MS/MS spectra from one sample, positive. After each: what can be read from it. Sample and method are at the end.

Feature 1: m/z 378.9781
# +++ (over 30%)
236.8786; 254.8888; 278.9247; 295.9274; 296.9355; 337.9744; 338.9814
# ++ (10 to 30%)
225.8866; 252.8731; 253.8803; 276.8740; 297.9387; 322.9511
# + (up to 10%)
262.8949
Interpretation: Likely inorganic or metal-containing ion. (p = 0.80) The spectrum may be mixed. RT 57.0 min. CE 30.

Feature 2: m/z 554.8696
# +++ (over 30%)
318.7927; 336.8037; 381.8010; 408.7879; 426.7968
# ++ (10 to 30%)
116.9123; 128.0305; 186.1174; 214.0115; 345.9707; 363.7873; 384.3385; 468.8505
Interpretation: Likely inorganic or metal-containing ion. (p = 0.80). RT 57.1 min. CE 30.

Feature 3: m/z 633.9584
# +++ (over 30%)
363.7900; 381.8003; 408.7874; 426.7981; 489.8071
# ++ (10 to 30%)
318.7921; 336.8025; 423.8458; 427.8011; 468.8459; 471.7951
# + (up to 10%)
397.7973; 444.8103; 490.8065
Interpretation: Likely inorganic or metal-containing ion. (p = 0.80). RT 57.1 min. CE 30.

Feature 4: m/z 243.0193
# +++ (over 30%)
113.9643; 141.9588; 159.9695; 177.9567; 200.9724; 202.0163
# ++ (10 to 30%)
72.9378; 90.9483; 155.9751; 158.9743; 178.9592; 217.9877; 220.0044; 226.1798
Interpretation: Likely inorganic or metal-containing ion. (p = 0.80). RT 57.1 min. CE 30.

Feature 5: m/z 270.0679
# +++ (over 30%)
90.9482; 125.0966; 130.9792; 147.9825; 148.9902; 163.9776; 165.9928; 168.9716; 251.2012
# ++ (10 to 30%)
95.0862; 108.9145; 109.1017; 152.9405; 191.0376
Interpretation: Unknown. RT 57.1 min. CE 30.

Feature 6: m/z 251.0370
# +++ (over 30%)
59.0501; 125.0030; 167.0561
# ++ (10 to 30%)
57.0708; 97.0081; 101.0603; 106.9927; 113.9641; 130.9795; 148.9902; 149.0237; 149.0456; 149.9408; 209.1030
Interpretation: Unassigned. The spectrum may be mixed. RT 57.1 min. CE 30.

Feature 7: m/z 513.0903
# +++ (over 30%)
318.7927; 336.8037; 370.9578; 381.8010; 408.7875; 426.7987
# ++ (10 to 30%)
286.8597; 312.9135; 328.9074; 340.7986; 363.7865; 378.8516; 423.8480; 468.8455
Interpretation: Likely inorganic or metal-containing ion. (p = 0.80) The spectrum may be mixed. RT 57.2 min. CE 30.

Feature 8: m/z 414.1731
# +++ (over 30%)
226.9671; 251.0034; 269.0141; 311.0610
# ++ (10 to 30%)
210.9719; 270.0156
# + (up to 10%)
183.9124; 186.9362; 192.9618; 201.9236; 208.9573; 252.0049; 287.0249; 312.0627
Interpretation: Reads as iron adduct ion (FeC16H38O6S+). (p = 0.77). RT 57.2 min. CE 30.

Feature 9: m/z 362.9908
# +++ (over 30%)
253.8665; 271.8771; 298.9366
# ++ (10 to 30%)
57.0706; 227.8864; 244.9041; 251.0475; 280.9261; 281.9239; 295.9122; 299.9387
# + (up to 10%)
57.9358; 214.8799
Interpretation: Likely inorganic or metal-containing ion. (p = 0.80). RT 57.2 min. CE 30.

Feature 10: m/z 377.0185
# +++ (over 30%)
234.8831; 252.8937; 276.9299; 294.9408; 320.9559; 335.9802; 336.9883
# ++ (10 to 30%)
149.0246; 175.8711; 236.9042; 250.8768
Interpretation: Likely inorganic or metal-containing ion. (p = 0.80). RT 57.2 min. CE 30.

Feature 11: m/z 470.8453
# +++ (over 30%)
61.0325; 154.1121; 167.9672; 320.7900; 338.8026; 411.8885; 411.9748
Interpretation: Likely inorganic or metal-containing ion. (p = 0.65). RT 57.2 min. CE 30.

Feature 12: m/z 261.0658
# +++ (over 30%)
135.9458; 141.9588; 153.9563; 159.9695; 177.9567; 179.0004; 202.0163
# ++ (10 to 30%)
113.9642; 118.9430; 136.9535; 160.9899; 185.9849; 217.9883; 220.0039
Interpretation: Reads as iron adduct ion (FeC9H19NO4+). (p = 0.83). RT 57.2 min. CE 30.

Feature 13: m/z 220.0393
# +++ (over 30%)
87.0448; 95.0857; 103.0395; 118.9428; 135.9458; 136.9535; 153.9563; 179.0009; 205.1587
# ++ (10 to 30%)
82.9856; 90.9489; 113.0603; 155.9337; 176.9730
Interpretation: Reads as iron adduct ion (FeC7H16O4+). (p = 0.63). RT 57.3 min. CE 30.

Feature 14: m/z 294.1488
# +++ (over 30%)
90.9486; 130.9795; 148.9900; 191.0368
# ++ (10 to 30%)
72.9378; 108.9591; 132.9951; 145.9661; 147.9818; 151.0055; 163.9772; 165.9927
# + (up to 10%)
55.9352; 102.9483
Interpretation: Reads as iron adduct ion (FeC12H30O4+). (p = 0.83). RT 57.3 min. CE 30.

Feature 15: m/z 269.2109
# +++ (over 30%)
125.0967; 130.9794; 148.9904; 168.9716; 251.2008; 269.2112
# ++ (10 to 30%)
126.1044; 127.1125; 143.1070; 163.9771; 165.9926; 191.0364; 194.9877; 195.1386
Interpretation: Tentative composition C16H29O3+. This ion alone may not settle the call. Some main peaks are unassigned, so the spectrum may be mixed. RT 57.3 min. CE 30.

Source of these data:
Species named by the depositors: Reticulitermes speratus
Instrument: Q Exactive
This injection: organism: Reticulitermes speratus; isolate: SMC_MT552; tissue: Soldier midgut content
